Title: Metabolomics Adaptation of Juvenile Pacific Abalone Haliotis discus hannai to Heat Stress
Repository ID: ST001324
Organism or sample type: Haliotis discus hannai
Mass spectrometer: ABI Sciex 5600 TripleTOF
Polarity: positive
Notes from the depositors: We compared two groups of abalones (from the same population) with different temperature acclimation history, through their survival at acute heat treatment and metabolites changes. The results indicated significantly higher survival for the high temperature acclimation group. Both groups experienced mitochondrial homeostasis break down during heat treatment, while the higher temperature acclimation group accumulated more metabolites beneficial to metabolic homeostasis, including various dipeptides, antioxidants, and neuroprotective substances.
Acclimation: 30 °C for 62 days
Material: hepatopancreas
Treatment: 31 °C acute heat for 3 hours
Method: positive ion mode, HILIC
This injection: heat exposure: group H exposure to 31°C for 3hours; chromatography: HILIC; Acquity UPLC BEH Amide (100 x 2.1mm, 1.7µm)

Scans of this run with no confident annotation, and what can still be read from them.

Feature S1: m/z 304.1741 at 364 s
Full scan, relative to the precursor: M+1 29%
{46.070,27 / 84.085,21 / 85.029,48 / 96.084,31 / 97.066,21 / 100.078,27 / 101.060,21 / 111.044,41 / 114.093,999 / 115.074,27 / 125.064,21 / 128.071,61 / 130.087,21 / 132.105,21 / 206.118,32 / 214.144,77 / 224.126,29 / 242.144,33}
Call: Best ion formula, uncertain: C14H26NO6+. This spectrum alone may not be enough to confirm it. Confidence 0.83.
Fragment ions: 85.029 C4H5O2+; 111.044 C6H7O2+; 114.093 C6H12NO+; 128.071 C6H10NO2+; 214.144 C11H20NO3+

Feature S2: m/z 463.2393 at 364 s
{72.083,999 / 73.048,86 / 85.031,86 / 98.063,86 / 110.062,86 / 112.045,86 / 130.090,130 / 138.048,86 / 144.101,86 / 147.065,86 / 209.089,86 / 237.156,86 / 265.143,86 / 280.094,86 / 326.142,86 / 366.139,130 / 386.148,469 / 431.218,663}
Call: Mass differences fit CH4O to 431.218. Small ions: 72.083 C4H10N+. Formula: undetermined. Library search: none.

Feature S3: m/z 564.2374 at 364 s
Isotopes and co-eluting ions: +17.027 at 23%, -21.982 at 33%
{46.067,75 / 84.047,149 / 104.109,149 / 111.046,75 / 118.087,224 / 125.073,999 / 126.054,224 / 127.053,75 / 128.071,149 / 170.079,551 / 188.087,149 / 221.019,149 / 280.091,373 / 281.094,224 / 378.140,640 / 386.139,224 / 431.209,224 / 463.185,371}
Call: Small ions: 125.073 C6H9N2O+, 118.087 C5H12NO2+, 104.109 C5H14NO+, 46.067 C2H8N+. Formula: undetermined. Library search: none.

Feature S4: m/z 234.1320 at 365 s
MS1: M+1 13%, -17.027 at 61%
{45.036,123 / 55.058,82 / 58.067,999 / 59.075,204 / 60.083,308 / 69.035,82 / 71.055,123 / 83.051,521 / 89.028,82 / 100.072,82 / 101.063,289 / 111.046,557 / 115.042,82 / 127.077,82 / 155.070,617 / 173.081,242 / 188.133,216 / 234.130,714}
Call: Small ions: 58.067 C3H8N+. Formula: undetermined. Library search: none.

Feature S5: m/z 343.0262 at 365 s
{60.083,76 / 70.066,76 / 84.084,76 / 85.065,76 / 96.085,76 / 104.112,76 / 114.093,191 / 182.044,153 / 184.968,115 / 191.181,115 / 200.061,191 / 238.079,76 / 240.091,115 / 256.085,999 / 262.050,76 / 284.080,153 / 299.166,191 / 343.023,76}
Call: Small ions: 114.093 C6H12NO+, 70.066 C4H8N+. Formula: undetermined. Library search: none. The spectrum may be mixed.

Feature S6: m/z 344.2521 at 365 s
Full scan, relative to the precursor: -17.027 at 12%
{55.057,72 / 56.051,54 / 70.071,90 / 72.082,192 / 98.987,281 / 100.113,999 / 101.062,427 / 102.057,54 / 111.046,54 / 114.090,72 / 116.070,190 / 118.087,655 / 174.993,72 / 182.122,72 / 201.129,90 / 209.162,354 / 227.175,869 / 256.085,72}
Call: Small ions: 118.087 C5H12NO2+, 102.057 C4H8NO2+, 101.062 C5H9O2+, 100.113 C6H14N+, 72.082 C4H10N+, 56.051 C3H6N+. Formula: undetermined. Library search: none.

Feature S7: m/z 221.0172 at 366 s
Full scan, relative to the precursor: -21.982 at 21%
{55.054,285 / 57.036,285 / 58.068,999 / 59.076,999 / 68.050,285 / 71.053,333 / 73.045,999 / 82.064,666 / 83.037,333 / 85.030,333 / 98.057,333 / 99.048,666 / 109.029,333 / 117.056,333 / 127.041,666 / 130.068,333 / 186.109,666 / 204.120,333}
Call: Composition C5H11NaO6P+; not identified further. May be an in-source fragment. Much of the strong signal is not assigned to this ion.

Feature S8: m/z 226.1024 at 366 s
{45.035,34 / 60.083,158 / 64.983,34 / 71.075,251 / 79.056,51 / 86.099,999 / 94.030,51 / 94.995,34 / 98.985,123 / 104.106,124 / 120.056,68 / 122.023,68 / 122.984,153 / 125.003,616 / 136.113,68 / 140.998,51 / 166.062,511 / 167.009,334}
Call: Small ions: 86.099 C5H12N+, 79.056 C6H7+. Formula: undetermined. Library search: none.

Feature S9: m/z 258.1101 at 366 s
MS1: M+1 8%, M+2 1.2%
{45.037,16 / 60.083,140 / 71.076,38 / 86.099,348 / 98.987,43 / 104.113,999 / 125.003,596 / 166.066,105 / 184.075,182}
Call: Composition C8H21NO6P+; not identified further. Much of the strong signal is not assigned to this ion.

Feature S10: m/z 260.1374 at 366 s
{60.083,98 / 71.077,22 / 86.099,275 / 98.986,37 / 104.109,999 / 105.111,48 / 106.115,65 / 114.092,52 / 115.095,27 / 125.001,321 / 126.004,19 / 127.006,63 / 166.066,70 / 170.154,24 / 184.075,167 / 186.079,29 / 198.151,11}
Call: Small ions: 104.109 C5H14NO+, 86.099 C5H12N+. Formula: undetermined. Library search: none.

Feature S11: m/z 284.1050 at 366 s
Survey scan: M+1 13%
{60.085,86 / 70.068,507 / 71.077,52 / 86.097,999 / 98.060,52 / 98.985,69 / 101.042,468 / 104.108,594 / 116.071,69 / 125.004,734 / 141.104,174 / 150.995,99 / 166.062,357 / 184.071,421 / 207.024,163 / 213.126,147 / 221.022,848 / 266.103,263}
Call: Small ions: 116.071 C5H10NO2+, 104.108 C5H14NO+, 86.097 C5H12N+. Formula: undetermined. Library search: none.

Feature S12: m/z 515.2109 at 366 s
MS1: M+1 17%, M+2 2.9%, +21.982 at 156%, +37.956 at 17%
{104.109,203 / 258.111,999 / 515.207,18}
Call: Composition C16H41N2O12P2+; not identified further. Confidence 0.95.
Fragment ions: 104.109 C5H14NO+; 258.111 C8H21NO6P+

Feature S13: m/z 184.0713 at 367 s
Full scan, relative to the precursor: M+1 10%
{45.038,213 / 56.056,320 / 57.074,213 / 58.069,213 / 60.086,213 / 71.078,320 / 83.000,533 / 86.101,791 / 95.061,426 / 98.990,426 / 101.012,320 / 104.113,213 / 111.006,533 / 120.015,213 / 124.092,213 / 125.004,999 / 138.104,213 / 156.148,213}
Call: Formula: undetermined. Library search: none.

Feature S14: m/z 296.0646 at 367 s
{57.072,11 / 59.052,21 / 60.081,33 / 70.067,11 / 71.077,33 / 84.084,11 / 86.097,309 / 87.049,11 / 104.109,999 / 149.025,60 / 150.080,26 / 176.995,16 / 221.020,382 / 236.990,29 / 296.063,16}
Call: Likely Glycero-3-phosphocholine, C[N+](C)(C)CCOP(=O)([O-])OCC(O)CO (C8H20NO6P, [M+K]+). Likely class: Glycerophospholipids. Confidence 0.82.
Fragment ions: 86.097 C5H12N+; 104.109 C5H14NO+ choline
Structure candidates for C8H20NO6P [M+K]+, most likely first: 0.82 Glycero-3-phosphocholine, C[N+](C)(C)CCOP(=O)([O-])OCC(O)CO; 0.18 not listed

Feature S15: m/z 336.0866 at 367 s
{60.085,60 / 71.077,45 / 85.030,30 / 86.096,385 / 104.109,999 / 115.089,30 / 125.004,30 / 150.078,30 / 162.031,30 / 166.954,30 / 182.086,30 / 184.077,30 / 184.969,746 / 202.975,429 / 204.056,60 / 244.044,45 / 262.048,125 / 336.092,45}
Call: Small ions: 104.109 C5H14NO+, 86.096 C5H12N+. Formula: undetermined. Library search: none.

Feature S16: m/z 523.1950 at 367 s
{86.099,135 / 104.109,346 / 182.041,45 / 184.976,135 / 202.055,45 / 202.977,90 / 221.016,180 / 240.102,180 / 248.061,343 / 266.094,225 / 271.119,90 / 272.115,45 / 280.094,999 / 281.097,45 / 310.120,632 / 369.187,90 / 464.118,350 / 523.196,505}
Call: Small ions: 104.109 C5H14NO+, 86.099 C5H12N+. Formula: undetermined. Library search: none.

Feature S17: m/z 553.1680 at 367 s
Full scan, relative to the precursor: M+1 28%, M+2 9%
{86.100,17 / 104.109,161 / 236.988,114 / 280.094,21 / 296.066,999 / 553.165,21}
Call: Composition C16H40KN2O12P2+; not identified further. This ion alone may not settle the call.

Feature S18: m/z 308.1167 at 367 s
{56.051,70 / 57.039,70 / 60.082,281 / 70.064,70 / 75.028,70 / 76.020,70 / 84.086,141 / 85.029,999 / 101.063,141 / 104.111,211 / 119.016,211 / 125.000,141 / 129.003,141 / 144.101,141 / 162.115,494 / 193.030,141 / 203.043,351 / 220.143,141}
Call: Small ions: 70.064 C4H8N+, 60.082 C3H10N+, 56.051 C3H6N+. Formula: undetermined. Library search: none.

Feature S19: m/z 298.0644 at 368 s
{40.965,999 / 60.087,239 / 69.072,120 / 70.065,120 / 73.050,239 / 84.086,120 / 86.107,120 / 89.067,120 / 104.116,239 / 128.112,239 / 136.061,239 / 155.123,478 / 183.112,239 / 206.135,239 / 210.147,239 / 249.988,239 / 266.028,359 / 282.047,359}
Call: Small ions: 70.065 C4H8N+, 69.072 C5H9+. Formula: undetermined. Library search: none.

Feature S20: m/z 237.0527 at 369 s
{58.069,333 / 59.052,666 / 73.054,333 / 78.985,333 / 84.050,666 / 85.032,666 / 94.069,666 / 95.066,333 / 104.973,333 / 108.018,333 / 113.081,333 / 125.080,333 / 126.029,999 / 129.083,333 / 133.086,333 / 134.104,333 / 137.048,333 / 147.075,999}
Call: Composition C7H13N2O5S+; not identified further. This ion alone may not settle the call. Much of the strong signal is not assigned to this ion.

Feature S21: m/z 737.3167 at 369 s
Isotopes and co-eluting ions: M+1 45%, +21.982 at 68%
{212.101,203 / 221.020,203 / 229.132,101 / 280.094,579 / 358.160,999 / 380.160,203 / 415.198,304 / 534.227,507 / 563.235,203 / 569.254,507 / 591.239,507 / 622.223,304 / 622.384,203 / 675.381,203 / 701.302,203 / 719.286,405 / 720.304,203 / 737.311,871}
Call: Mass differences fit NH3 to 720.304, 2 H2O to 701.302. Formula: undetermined. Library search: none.

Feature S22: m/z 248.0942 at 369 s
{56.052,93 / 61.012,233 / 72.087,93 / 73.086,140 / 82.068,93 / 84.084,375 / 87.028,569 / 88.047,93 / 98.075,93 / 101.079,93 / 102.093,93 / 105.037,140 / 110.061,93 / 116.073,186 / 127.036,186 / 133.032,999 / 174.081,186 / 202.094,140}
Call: Small ions: 116.073 C5H10NO2+. Formula: undetermined. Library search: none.

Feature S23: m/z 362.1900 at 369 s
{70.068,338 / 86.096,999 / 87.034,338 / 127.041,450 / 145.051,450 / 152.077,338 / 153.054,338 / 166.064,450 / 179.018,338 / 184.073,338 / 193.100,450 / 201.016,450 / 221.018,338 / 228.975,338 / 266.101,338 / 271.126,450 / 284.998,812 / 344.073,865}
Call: Small ions: 86.096 C5H12N+. Formula: undetermined. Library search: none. The spectrum may be mixed.

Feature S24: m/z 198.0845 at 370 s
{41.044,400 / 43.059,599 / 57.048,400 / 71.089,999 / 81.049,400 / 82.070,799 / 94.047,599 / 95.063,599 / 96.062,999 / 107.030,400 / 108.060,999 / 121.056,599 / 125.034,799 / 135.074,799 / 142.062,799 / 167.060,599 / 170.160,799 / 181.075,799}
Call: Formula: undetermined. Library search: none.

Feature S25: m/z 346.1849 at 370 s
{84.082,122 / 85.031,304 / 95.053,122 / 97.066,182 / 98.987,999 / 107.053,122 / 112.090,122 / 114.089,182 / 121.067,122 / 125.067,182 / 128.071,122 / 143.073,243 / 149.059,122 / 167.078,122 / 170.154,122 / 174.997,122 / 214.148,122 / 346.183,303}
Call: Mass differences fit C6H8O6 to 170.154. Small ions: 84.082 C5H10N+. Formula: undetermined. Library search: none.
